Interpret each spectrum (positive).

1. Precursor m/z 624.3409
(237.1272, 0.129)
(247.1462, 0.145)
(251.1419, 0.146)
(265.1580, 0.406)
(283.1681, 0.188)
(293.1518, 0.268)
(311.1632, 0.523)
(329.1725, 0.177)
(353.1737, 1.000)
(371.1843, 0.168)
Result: Ion C32H50NO11+, likely [M+NH4]+ of C32H46O11; structure open. Confidence 0.81. tR 405 s.
Annotated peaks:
  m/z 237.1272 C17H17O+
  m/z 251.1419 C18H19O+
  m/z 265.1580 C19H21O+
  m/z 283.1681 C19H23O2+
  m/z 293.1518 C20H21O2+
  m/z 311.1632 C20H23O3+
  m/z 371.1843 C22H27O5+

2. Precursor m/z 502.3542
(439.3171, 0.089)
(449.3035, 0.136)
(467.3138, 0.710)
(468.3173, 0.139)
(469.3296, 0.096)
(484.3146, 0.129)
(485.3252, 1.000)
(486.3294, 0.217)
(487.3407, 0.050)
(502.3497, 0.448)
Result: Ion C30H48NO5+, likely [M+NH4]+ of C30H44O5; structure open. Confidence 0.84. tR 383 s.
Annotated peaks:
  m/z 449.3035 C30H41O3+ (2 H2O + NH3 lost)
  m/z 467.3138 C30H43O4+ (H2O + NH3 lost)
  m/z 485.3252 C30H45O5+ (NH3 lost)
  m/z 502.3497 C30H48NO5+ precursor

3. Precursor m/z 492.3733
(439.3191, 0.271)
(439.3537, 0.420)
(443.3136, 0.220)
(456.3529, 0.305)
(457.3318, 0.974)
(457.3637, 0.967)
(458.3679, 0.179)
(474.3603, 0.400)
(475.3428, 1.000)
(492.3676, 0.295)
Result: Tentative composition C29H50NO5+. This ion alone may not settle the call. Confidence 0.65. tR 403 s.
Annotated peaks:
  m/z 439.3191 C29H43O3+ (2 H2O + NH3 lost)
  m/z 443.3136 C28H43O4+ (CH7NO lost)
  m/z 457.3318 C29H45O4+ (H2O + NH3 lost)
  m/z 474.3603 C29H48NO4+ (H2O lost)
  m/z 475.3428 C29H47O5+ (NH3 lost)
  m/z 492.3676 C29H50NO5+ precursor

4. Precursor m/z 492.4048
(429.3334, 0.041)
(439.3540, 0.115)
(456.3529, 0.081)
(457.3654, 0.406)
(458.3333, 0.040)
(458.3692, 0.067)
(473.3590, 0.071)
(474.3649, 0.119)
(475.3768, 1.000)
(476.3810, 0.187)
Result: Precursor loses NH3 to 475.3768, H2O + NH3 to 457.3654. Formula candidates: C28H55NNaO4+ (59% of fragment height). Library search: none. tR 380 s.

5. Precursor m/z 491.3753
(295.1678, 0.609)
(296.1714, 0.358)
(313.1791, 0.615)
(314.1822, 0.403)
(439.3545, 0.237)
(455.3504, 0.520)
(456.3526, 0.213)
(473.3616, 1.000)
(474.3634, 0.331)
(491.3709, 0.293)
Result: The ion is C30H51O5+. tR 377 s.

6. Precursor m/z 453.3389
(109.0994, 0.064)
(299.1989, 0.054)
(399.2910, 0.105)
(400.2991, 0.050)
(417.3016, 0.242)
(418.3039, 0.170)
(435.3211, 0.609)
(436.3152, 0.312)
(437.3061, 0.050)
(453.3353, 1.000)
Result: Tentative composition C30H45O3+. tR 385 s.

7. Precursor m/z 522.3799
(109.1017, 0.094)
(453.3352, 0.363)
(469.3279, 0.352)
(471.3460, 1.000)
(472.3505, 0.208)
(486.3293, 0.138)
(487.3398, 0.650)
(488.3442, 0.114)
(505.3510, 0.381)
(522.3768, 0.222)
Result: Ion C30H52NO6+, likely [M+NH4]+ of C30H48O6; structure open. tR 376 s.

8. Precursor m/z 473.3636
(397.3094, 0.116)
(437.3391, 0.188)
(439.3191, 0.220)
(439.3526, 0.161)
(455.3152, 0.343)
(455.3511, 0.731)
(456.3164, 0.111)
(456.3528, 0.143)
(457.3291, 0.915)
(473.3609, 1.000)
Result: Tentative composition C30H49O4+. Confidence 0.78. tR 379 s.
Annotated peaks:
  m/z 397.3094 C27H41O2+ (C3H8O2 lost)
  m/z 437.3391 C30H45O2+ (2 H2O lost)
  m/z 439.3191 C29H43O3+ (CH6O lost)
  m/z 455.3511 C30H47O3+ (H2O lost)
  m/z 457.3291 C29H45O4+ (CH4 lost)
  m/z 473.3609 C30H49O4+ precursor

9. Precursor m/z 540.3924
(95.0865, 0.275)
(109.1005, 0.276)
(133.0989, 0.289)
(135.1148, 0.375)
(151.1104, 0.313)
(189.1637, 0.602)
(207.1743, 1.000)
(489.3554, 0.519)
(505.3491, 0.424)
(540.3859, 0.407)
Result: Ion C30H54NO7+, likely [M+NH4]+ of C30H50O7; structure open. tR 383 s.

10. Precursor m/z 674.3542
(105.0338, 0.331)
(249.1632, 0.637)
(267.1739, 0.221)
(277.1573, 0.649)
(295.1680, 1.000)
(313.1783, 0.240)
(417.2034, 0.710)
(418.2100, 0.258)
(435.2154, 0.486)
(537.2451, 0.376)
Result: Tentative composition C36H52NO11+. Confidence 0.57. tR 384 s.
Annotated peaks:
  m/z 105.0338 C7H5O+
  m/z 249.1632 C19H21+
  m/z 267.1739 C19H23O+
  m/z 277.1573 C20H21O+
  m/z 295.1680 C20H23O2+
  m/z 313.1783 C20H25O3+
  m/z 435.2154 C27H31O5+
Ranked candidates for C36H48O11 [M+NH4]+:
  CC(=O)OC1CC(C)(C)CC2C1(OC(C)=O)CC1(C)C(OC(C)=O)C3C(OC(=O)c4ccccc4)C(C)CC3(O)C(OC(C)=O)C21C: 0.10
  other: 0.90

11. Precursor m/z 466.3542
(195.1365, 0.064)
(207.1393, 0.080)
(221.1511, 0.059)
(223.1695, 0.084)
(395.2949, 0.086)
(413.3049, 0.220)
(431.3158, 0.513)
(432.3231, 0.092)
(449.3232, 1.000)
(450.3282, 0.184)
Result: Tentative composition C27H48NO5+. This ion alone may not settle the call. tR 402 s.

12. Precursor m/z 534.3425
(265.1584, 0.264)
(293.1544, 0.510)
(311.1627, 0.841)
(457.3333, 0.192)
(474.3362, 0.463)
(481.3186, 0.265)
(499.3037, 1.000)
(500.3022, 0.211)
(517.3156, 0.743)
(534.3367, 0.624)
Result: Precursor loses NH3 to 517.3156, H2O + NH3 to 499.3037. No confident formula. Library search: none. tR 383 s.

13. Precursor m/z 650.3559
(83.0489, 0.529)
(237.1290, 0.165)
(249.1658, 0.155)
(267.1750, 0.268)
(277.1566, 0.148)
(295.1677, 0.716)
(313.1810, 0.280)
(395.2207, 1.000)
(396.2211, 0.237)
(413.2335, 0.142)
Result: Ion C34H52NO11+, likely [M+NH4]+ of C34H48O11; structure open. Confidence 0.78. tR 382 s.
Annotated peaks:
  m/z 83.0489 C5H7O+
  m/z 267.1750 C19H23O+
  m/z 295.1677 C20H23O2+
  m/z 313.1810 C20H25O3+
  m/z 395.2207 C25H31O4+
  m/z 413.2335 C25H33O5+
Ranked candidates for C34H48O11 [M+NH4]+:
  CC=C(C)C(=O)OC1CC2C(C3C4(C)OC(O)C13C(OC(C)=O)C1C(OC(C)=O)C(C)CC1(OC(=O)C(C)=CC)C4O)C2(C)C: 0.13
  other: 0.87

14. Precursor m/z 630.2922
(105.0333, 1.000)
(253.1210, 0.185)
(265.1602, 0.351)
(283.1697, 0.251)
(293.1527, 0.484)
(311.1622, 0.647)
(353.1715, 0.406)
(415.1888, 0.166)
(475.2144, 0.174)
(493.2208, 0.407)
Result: Ion C33H44NO11+, likely [M+NH4]+ of C33H40O11; structure open. Confidence 0.77. tR 389 s.
Annotated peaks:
  m/z 105.0333 C7H5O+
  m/z 253.1210 C17H17O2+
  m/z 265.1602 C19H21O+
  m/z 283.1697 C19H23O2+
  m/z 293.1527 C20H21O2+
  m/z 475.2144 C22H35O11+ (C11H9N lost)
  m/z 493.2208 C29H33O7+ (C4H11NO4 lost)

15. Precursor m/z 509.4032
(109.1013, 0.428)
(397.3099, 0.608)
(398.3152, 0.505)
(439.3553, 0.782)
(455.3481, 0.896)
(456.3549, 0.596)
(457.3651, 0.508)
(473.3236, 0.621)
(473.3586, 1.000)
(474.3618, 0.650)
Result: Tentative composition C30H54NO5+. The selected precursor is its M+1 isotope peak. tR 399 s.

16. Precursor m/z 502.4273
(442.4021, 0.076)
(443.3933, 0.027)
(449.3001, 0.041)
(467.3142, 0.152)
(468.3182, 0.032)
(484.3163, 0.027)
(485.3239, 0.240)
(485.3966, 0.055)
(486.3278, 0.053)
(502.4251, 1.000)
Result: Tentative composition C32H56NO3+. This ion alone may not settle the call. tR 369 s.

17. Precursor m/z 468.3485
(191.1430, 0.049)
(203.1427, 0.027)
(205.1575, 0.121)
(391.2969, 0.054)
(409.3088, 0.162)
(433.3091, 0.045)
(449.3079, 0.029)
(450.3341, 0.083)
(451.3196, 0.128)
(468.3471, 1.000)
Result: Tentative composition C30H46NO3+. Confidence 0.81. tR 382 s.
Annotated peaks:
  m/z 191.1430 C13H19O+
  m/z 203.1427 C14H19O+
  m/z 205.1575 C14H21O+
  m/z 409.3088 C28H41O2+ (C2H5NO lost)
  m/z 433.3091 C30H41O2+ (H2O + NH3 lost)
  m/z 450.3341 C30H44NO2+ (H2O lost)
  m/z 451.3196 C30H43O3+ (NH3 lost)
  m/z 468.3471 C30H46NO3+ precursor

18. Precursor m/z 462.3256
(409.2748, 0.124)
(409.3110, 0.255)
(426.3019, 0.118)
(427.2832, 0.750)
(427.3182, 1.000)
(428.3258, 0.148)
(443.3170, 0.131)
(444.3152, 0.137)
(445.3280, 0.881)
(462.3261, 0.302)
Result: Precursor loses 2 H2O to 426.3019. No confident formula. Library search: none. tR 384 s.

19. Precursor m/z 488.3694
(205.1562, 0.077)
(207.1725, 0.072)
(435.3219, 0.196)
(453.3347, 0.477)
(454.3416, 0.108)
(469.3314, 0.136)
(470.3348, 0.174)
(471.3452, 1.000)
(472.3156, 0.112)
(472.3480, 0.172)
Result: Formula candidates: C25H50N3O6+ (77% of fragment height). If C25H50N3O6+: assigned ions: 471.3452 C25H47N2O6+, 453.3347 C25H45N2O5+, 435.3219 C25H43N2O4+. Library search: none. tR 364 s.

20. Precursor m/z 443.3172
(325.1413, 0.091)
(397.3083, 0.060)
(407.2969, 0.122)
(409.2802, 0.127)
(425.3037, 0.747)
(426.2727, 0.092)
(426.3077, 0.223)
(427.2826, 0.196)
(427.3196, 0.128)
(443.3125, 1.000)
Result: Tentative composition C28H43O4+. Confidence 0.70. tR 402 s.
Annotated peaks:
  m/z 397.3083 C27H41O2+ (CH2O2 lost)
  m/z 407.2969 C28H39O2+ (2 H2O lost)
  m/z 425.3037 C28H41O3+ (H2O lost)
  m/z 427.2826 C27H39O4+ (CH4 lost)
  m/z 443.3125 C28H43O4+ precursor

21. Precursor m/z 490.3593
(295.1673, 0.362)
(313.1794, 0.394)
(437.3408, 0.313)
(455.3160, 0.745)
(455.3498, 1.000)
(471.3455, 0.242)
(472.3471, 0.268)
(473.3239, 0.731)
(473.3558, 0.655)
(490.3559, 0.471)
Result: Precursor loses H2O to 472.3471. No confident formula. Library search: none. tR 367 s.

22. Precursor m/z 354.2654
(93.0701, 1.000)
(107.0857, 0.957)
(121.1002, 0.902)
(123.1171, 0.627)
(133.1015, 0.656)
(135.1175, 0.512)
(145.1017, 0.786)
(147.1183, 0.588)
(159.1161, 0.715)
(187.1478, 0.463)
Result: Formula candidates: C20H36NO4+ (77% of fragment height). If C20H36NO4+: assigned ions: 187.1478 C14H19+, 159.1161 C12H15+, 145.1017 C11H13+, 107.0857 C8H11+, 93.0701 C7H9+. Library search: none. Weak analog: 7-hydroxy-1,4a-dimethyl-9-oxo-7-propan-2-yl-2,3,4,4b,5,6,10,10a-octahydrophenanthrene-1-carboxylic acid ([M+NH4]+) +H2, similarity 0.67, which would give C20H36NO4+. tR 377 s.

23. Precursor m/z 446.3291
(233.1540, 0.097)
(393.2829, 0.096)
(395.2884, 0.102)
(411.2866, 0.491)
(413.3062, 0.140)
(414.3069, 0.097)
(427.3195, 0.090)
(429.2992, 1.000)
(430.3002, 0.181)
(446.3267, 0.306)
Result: Tentative composition C27H44NO4+. This ion alone may not settle the call. Confidence 0.85. tR 387 s.
Annotated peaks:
  m/z 233.1540 C15H21O2+
  m/z 429.2992 C27H41O4+ (NH3 lost)
  m/z 446.3267 C27H44NO4+ precursor

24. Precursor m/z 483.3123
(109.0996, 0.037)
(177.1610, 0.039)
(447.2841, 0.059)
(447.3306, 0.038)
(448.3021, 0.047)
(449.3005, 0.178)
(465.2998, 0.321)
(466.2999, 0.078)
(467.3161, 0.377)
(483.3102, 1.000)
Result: Tentative composition C30H43O5+. May be an in-source fragment. tR 389 s.

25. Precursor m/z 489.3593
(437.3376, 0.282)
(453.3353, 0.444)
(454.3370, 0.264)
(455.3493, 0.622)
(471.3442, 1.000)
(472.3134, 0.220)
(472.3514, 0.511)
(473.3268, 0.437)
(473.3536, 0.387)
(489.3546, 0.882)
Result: The ion is C30H49O5+. tR 366 s.

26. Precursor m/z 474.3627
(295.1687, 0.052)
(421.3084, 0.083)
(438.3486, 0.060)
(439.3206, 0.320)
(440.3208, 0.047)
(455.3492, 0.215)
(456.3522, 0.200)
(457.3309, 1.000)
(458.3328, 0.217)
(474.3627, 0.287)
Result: Tentative composition C29H48NO4+. Confidence 0.78. tR 374 s.
Annotated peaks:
  m/z 421.3084 C29H41O2+ (2 H2O + NH3 lost)
  m/z 439.3206 C29H43O3+ (H2O + NH3 lost)
  m/z 457.3309 C29H45O4+ (NH3 lost)
  m/z 474.3627 C29H48NO4+ precursor

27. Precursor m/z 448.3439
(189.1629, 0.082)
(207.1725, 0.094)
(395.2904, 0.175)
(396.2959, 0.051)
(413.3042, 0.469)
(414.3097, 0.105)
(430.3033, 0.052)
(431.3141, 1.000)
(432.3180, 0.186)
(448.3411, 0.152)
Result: Ion C27H46NO4+, likely [M+NH4]+ of C27H42O4; structure open. This scan alone may not settle the call. Confidence 0.83. tR 396 s.
Annotated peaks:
  m/z 413.3042 C27H41O3+ (H2O + NH3 lost)
  m/z 431.3141 C27H43O4+ (NH3 lost)
  m/z 448.3411 C27H46NO4+ precursor

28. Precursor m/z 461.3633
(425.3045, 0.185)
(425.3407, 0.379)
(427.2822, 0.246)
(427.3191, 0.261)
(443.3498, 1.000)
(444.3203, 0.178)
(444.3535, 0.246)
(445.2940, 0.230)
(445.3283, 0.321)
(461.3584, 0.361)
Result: Ion C29H49O4+, likely [M+H]+ of C29H48O4; structure open. Confidence 0.71. tR 378 s.
Annotated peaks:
  m/z 425.3407 C29H45O2+ (2 H2O lost)
  m/z 427.3191 C28H43O3+ (CH6O lost)
  m/z 443.3498 C29H47O3+ (H2O lost)
  m/z 461.3584 C29H49O4+ precursor

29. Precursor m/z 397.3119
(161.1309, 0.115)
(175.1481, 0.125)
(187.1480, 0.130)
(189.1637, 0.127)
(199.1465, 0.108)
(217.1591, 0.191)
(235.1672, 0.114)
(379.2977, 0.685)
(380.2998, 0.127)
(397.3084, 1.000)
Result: Tentative composition C27H41O2+. This scan alone may not settle the call. Confidence 0.80. tR 398 s.
Annotated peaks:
  m/z 187.1480 C14H19+
  m/z 217.1591 C15H21O+ (C12H20O lost)
  m/z 379.2977 C27H39O+ (H2O lost)
  m/z 397.3084 C27H41O2+ precursor

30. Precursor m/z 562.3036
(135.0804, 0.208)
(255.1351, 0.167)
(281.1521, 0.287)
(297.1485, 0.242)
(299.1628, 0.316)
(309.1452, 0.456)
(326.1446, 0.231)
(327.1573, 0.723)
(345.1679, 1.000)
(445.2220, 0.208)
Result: Tentative composition C30H44NO9+. Confidence 0.59. tR 401 s.
Annotated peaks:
  m/z 135.0804 C9H11O+
  m/z 281.1521 C19H21O2+
  m/z 297.1485 C19H21O3+
  m/z 299.1628 C19H23O3+
  m/z 326.1446 C12H24NO9+
  m/z 327.1573 C20H23O4+
  m/z 345.1679 C20H25O5+
  m/z 445.2220 C25H33O7+ (C5H11NO2 lost)

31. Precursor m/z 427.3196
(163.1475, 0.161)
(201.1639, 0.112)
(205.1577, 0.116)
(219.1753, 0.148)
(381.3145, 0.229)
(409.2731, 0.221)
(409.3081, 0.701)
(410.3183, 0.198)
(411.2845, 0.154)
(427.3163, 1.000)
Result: Precursor loses H2O to 409.3081. No confident formula. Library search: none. tR 390 s.

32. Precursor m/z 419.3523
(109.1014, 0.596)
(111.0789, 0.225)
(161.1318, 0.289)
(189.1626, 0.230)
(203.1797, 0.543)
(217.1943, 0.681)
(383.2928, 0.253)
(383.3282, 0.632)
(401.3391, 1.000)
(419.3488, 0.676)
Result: Precursor loses H2O to 401.3391, 2 H2O to 383.3282. Small ions: 109.1014 C8H13+. No confident formula. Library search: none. tR 390 s.

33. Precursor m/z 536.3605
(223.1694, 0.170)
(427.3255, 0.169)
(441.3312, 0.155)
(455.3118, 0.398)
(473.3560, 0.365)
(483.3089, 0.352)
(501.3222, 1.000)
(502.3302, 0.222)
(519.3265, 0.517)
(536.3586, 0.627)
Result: Tentative composition C30H50NO7+. Confidence 0.81. tR 387 s.
Annotated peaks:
  m/z 223.1694 C14H23O2+
  m/z 483.3089 C30H43O5+ (2 H2O + NH3 lost)
  m/z 501.3222 C30H45O6+ (H2O + NH3 lost)
  m/z 502.3302 C30H46O6+•
  m/z 536.3586 C30H50NO7+ precursor

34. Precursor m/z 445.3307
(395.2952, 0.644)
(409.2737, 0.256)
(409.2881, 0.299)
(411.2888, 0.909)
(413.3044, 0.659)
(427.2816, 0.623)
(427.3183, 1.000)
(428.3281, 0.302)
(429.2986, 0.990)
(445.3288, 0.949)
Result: Tentative composition C28H45O4+. This scan alone may not settle the call. Confidence 0.88. tR 392 s.
Annotated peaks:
  m/z 395.2952 C27H39O2+ (CH6O2 lost)
  m/z 411.2888 C27H39O3+ (CH6O lost)
  m/z 413.3044 C27H41O3+ (CH4O lost)
  m/z 427.3183 C28H43O3+ (H2O lost)
  m/z 428.3281 C28H44O3+•
  m/z 429.2986 C27H41O4+ (CH4 lost)
  m/z 445.3288 C28H45O4+ precursor

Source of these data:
Source given for the study: eudicotyledons
Acquired on: Maxis II q-TOF
Preparation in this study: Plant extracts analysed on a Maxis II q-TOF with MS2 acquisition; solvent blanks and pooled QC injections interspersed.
Study: Various plant parts
